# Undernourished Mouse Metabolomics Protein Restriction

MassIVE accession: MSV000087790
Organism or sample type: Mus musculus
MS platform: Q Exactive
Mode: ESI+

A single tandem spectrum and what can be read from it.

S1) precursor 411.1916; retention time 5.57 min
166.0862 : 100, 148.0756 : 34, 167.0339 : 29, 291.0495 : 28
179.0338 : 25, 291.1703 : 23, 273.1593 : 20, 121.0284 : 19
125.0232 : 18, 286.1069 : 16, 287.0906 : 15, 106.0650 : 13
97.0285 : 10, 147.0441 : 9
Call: Likely formula C23H26N2O5 ([M+H]+, ion C23H27N2O5+). Confidence 0.76.
Fragment ions: 291.1703: C16H23N2O3+ (loss of C7H4O2); 287.0906: C16H15O5+ (loss of C7H12N2); 286.1069: C16H16NO4+ (loss of C7H11NO); 273.1593: C16H21N2O2+ (loss of C7H6O3); 179.0338: C9H7O4+; 167.0339: C8H7O4+; 166.0862: C9H12NO2+; 148.0756: C9H10NO+; 147.0441: C9H7O2+; 125.0232: C6H5O3+; 121.0284: C7H5O2+; 106.0650: C7H8N+; 97.0285: C5H5O2+
